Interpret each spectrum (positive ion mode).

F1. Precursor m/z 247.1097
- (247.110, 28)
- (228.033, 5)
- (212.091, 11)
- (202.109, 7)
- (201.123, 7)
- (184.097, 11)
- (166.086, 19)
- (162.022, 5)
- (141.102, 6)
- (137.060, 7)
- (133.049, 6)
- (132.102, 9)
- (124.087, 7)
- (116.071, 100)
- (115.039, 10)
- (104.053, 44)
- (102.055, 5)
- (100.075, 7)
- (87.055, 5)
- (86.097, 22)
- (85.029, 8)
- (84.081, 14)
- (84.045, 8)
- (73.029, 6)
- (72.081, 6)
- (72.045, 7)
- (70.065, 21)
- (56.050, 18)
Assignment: Fragment formulas: 116.071 C5H10NO2+, 104.053 C4H10NS+, 86.097 C5H12N+, 70.065 C4H8N+. Likely Methionylproline, CSCCC(N)C(=O)N1CCCC1C(=O)O or a close isomer (C10H18N2O3S, [M+H]+). Likely class: Carboxylic acids and derivatives. RT = 0.7 min.
Possible structures for C10H18N2O3S [M+H]+ (probability): Methionylproline, CSCCC(N)C(=O)N1CCCC1C(=O)O: 72% | something else: 28%

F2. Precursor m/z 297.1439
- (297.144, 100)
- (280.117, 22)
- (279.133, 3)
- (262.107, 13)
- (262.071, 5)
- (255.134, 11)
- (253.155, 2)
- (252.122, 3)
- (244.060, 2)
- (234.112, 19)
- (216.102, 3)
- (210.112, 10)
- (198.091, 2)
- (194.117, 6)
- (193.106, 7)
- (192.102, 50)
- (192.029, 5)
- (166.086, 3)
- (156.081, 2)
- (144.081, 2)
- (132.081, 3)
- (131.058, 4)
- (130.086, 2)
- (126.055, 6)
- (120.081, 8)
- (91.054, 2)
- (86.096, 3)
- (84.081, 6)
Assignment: Losses from the precursor: NH3 to 280.117, H2O + NH3 to 262.107, C2H2O to 255.134. Likely formula C14H20N2O5 ([M+H]+, ion C14H21N2O5+). This scan alone may not settle the call. RT = 0.7 min.
Possible structures for C14H20N2O5 [M+H]+ (probability): CC(=O)NC(CCCCn1cc(O)c(=O)cc1C)C(=O)O (in silico): 5% | CC(=O)NC(CCCCn1ccc(=O)c(O)c1C)C(=O)O (in silico): 4% | CC(=O)NC(CCCCNCC(=O)c1ccco1)C(=O)O (in silico): 3% | something else: 88%

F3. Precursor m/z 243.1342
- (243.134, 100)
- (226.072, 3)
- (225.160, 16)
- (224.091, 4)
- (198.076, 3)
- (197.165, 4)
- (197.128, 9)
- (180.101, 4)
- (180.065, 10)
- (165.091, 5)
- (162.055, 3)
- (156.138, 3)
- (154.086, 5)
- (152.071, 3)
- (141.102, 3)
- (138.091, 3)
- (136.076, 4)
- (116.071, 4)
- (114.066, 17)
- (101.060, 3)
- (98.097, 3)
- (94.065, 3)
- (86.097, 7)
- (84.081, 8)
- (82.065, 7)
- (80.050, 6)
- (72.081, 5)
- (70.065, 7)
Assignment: Losses from the precursor: C2H7N to 198.076, CH2O2 to 197.128, C3H9NO2 to 152.071. Composition C11H19N2O4+; not identified further. This scan alone may not settle the call. RT = 0.7 min

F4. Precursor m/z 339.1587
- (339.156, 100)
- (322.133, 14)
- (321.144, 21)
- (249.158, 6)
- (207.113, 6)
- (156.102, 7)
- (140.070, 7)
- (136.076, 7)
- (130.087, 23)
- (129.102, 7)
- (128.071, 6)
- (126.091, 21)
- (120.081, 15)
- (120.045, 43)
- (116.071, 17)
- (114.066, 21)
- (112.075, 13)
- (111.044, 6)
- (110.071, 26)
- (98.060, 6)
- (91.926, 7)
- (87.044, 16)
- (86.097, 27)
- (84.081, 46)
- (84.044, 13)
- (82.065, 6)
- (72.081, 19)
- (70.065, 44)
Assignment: Losses from the precursor: NH3 to 322.133. Small ions: 130.087 C6H12NO2+, 116.071 C5H10NO2+, 110.071 C5H8N3+, 87.044 C4H7O2+, 86.097 C5H12N+, 84.081 C5H10N+, 72.081 C4H10N+, 70.065 C4H8N+. Candidate ion formulas, none certain: C16H24ClN4O2+ (92% of fragment height). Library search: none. RT = 0.7 min

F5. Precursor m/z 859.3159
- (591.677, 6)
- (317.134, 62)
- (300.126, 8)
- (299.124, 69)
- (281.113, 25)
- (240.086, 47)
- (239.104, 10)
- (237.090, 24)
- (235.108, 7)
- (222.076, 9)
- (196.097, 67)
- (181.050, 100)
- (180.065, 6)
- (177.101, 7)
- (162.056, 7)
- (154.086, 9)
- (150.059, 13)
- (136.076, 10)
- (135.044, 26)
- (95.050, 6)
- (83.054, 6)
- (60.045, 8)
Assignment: Small ions: 136.076 C8H10NO+, 95.050 C6H7O+, 60.045 C2H6NO+. No formula scored well. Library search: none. RT = 0.7 min

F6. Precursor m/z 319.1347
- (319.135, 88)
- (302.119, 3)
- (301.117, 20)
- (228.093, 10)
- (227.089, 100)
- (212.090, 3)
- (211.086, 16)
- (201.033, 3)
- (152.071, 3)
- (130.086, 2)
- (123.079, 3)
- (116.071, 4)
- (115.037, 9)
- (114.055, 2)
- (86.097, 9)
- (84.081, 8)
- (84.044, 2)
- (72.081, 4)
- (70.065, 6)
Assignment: Small ions: 86.097 C5H12N+, 84.081 C5H10N+, 70.065 C4H8N+. No formula scored well. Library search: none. RT = 0.7 min

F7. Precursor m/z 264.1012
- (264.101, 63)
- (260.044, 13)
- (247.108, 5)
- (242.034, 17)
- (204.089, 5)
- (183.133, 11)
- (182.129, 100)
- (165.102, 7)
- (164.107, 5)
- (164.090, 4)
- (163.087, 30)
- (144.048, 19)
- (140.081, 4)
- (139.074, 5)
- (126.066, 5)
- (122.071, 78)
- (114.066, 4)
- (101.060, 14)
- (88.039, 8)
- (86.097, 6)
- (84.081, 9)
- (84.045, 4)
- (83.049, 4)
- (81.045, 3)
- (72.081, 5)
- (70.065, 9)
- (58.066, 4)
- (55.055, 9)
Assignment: Small ions: 126.066 C5H8N3O+, 88.039 C3H6NO2+, 86.097 C5H12N+, 84.081 C5H10N+, 72.081 C4H10N+, 70.065 C4H8N+, 55.055 C4H7+. Candidate ion formulas, none certain: C9H18N3O4S+ (76% of fragment height). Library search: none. RT = 0.7 min

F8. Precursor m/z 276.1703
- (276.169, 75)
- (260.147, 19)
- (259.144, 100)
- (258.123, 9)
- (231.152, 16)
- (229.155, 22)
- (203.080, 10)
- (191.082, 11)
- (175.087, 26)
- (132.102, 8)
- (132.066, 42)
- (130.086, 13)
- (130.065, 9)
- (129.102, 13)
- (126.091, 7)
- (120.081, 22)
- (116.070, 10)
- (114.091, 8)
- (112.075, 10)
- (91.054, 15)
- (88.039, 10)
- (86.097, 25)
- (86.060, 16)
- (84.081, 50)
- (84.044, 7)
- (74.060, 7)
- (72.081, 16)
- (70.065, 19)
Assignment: Losses from the precursor: NH3 to 259.144. Main product ions: 259.144 C15H19N2O2+, 175.087 C10H11N2O+, 120.081 C8H10N+, 86.097 C5H12N+, 84.081 C5H10N+, 70.065 C4H8N+. Best ion formula, uncertain: C15H22N3O2+. RT = 0.7 min

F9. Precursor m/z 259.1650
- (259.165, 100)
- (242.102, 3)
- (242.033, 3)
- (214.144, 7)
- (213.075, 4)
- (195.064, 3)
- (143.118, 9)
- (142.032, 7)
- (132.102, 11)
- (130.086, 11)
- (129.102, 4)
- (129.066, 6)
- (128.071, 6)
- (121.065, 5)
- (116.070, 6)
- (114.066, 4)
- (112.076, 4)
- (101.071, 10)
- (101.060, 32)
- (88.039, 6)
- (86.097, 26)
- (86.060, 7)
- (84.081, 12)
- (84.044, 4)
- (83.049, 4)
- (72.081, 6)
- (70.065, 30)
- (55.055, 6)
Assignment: Losses from the precursor: CH3NO to 214.144. Composition C12H23N2O4+; not identified further. Likely class: Carboxylic acids and derivatives. This scan alone may not settle the call. RT = 0.7 min

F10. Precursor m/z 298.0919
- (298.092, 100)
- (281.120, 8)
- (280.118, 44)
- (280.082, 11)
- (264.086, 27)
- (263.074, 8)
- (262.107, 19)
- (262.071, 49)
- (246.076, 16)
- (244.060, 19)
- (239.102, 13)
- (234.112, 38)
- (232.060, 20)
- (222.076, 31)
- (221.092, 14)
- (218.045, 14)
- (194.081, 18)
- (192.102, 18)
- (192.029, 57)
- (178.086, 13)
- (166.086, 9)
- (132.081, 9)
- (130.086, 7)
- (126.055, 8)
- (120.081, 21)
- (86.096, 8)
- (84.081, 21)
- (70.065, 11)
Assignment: Losses from the precursor: H2O to 280.082, 2 H2O to 262.071, 3 H2O to 244.060. Likely formula C13H15NO7 ([M+H]+, ion C13H16NO7+). This scan alone may not settle the call. RT = 0.7 min

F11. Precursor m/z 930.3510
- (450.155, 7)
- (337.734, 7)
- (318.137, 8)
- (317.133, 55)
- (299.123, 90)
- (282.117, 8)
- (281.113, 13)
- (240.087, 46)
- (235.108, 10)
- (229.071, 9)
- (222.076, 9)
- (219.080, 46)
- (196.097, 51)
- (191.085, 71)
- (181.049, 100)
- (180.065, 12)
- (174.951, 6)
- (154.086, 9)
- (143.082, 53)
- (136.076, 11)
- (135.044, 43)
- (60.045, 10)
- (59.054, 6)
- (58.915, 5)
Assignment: Small ions: 143.082 C6H11N2O2+, 60.045 C2H6NO+. No formula scored well. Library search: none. RT = 0.7 min

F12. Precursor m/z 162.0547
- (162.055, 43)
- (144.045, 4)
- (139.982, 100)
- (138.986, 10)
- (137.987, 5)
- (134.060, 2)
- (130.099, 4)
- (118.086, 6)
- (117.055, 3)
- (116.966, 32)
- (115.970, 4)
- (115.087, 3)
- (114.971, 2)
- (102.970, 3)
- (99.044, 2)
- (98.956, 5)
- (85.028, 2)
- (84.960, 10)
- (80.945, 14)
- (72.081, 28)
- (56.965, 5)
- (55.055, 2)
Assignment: Composition C9H8NO2+; not identified further. This scan alone may not settle the call. Some main peaks are unassigned, so the spectrum may be mixed. RT = 0.7 min

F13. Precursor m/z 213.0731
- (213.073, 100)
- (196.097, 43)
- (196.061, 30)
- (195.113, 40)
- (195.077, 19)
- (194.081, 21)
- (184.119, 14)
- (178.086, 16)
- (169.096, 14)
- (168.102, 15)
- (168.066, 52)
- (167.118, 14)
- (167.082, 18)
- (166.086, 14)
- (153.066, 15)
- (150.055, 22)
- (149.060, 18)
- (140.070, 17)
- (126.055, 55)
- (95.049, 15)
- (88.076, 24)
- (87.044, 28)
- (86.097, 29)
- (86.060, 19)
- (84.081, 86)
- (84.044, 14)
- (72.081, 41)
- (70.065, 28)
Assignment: Small ions: 87.044 C4H7O2+, 84.044 C4H6NO+, 70.065 C4H8N+. No formula scored well. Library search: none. RT = 0.7 min

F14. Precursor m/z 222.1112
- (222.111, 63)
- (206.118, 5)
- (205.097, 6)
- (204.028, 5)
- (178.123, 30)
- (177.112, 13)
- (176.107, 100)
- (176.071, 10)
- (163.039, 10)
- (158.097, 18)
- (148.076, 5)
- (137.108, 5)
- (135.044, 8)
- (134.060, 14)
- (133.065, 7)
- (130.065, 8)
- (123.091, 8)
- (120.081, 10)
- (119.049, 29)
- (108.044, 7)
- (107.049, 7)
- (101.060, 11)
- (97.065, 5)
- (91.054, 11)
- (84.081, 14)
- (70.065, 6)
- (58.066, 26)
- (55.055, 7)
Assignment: Losses from the precursor: CO2 to 178.123, CH2O2 to 176.107, C3H9N to 163.039. Candidate ion formulas, none certain: C12H16NO3+ (92% of fragment height). The first would be C12H15NO3 as [M+H]+. Assuming C12H16NO3+: fragments: 178.123 C11H16NO+, 176.107 C11H14NO+, 158.097 C11H12N+, 119.049 C8H7O+, 84.081 C5H10N+, 58.066 C3H8N+. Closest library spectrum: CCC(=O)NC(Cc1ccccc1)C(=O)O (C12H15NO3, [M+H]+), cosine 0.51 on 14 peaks; too weak to name it. RT = 0.7 min

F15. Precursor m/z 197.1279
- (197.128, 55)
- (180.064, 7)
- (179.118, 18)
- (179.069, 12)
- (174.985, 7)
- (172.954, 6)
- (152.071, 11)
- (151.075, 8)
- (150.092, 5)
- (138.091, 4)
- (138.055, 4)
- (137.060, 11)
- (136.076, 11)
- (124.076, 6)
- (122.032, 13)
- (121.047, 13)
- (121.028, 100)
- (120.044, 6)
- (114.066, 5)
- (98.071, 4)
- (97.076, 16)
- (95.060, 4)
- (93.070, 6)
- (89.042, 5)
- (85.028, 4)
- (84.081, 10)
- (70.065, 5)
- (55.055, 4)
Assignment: Losses from the precursor: H2O to 179.118, C2H7N to 152.071. Fragments: 179.118 C10H15N2O+, 152.071 C8H10NO2+, 136.076 C8H10NO+, 97.076 C5H9N2+. Likely formula C10H13NO2 ([M+NH4]+, ion C10H17N2O2+). RT = 0.8 min

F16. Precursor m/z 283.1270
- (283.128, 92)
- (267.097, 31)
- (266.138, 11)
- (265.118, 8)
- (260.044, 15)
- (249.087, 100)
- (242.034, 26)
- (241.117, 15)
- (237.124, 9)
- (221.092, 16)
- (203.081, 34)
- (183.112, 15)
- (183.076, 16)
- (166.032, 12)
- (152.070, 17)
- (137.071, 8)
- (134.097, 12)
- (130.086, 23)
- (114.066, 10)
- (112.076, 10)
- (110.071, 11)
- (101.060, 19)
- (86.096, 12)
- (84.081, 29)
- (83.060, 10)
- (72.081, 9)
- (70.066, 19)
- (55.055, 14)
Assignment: Losses from the precursor: C2H2O to 241.117. Best ion formula, uncertain: C11H20N2NaO5+. This scan alone may not settle the call. RT = 0.8 min

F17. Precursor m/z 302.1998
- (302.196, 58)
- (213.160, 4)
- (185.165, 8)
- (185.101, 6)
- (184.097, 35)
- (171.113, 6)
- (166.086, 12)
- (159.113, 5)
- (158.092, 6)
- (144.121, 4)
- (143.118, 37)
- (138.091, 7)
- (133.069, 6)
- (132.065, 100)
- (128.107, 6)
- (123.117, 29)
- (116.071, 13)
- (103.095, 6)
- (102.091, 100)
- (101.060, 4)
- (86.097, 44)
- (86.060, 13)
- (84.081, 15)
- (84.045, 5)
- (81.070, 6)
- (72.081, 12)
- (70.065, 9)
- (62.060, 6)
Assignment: Small ions: 128.107 C7H14NO+, 123.117 C9H15+, 86.097 C5H12N+, 86.060 C4H8NO+, 84.081 C5H10N+, 81.070 C6H9+, 72.081 C4H10N+, 70.065 C4H8N+. No formula scored well. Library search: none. RT = 0.8 min

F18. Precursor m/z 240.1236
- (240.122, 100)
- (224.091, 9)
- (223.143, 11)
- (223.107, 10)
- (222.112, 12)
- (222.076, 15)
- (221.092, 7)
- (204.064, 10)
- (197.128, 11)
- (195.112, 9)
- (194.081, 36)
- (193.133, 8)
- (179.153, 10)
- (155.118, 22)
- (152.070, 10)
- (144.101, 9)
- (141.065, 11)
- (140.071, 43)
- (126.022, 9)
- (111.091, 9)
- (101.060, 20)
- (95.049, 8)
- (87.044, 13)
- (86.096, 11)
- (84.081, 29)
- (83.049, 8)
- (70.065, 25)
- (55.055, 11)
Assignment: Losses from the precursor: C2H6O to 194.081. Best ion formula, uncertain: C12H18NO4+. Another ion of the same compound would help confirm this. RT = 0.8 min

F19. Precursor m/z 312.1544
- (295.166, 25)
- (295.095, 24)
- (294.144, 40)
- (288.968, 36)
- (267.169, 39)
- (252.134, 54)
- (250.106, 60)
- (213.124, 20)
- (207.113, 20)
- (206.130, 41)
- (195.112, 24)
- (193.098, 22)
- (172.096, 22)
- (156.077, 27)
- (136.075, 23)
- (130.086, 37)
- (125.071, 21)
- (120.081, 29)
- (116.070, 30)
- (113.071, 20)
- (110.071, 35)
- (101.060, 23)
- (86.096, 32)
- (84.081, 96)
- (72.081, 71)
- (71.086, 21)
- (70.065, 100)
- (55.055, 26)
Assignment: Losses from the precursor: H2O to 294.144, C2H4O2 to 252.134. Likely formula C12H23N3O5 ([M+Na]+, ion C12H23N3NaO5+). Another ion of the same compound would help confirm this. RT = 0.8 min

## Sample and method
Species: Mus musculus
Mass spectrometer: Q Exactive
Preparation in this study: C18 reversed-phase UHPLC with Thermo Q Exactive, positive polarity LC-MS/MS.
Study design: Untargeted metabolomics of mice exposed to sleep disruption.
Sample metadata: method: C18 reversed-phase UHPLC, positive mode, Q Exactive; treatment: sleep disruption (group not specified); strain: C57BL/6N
Dataset: ONR MouseStudy
Repository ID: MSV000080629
